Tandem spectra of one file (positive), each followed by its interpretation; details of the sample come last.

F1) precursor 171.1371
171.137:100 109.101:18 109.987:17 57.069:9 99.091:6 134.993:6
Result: The ion is C10H19O2+. RT 188 s.

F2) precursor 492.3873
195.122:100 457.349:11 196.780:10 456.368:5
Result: Precursor loses H2O + NH3 to 457.349. Tentative formulas, best first: C26H54NO7+ 0.44. RT 179 s.

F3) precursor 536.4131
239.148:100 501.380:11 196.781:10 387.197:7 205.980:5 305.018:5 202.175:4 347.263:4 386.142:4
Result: Tentative formulas, best first: C28H58NO8+ 0.14. RT 176 s.

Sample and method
Organism or sample type: Schizosaccharomyces pombe
MS platform: LTQ Orbitrap Classic (Thermo Scientific)
Material: cell extract
Data set: MetaboLights MTBLS316 - GNPS Specific biomarkers for stochastic division patterns and starvation-induced quiescence under limited glucose levels in fission yeast
Tags: Schizosaccharomyces pombe
MassIVE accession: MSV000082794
